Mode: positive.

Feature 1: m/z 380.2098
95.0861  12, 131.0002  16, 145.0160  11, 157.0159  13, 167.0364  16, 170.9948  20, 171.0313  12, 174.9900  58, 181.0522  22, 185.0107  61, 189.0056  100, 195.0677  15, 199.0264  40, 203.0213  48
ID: Likely metal adduct ion. RT 7.8 min.

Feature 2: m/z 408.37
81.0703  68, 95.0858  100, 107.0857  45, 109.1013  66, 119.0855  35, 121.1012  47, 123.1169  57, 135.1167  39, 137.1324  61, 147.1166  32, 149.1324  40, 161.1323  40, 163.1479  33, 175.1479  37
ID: Best ion formula, uncertain: C30H47+. What was isolated is the M+1 isotope of that ion. RT 7.8 min.

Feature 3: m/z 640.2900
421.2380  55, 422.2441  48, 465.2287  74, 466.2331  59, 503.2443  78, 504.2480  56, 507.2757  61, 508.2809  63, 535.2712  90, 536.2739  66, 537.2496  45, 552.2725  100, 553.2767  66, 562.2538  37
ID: No confident formula. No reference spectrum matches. RT 7.8 min.

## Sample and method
Source: Euphorbiaceae
Mass spectrometer: Q-Exactive Plus
Preparation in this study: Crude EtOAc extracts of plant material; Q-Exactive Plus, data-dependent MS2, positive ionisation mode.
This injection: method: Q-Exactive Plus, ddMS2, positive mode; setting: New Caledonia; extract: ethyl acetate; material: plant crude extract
Project: New Caledonian Euphorbiaceae part1
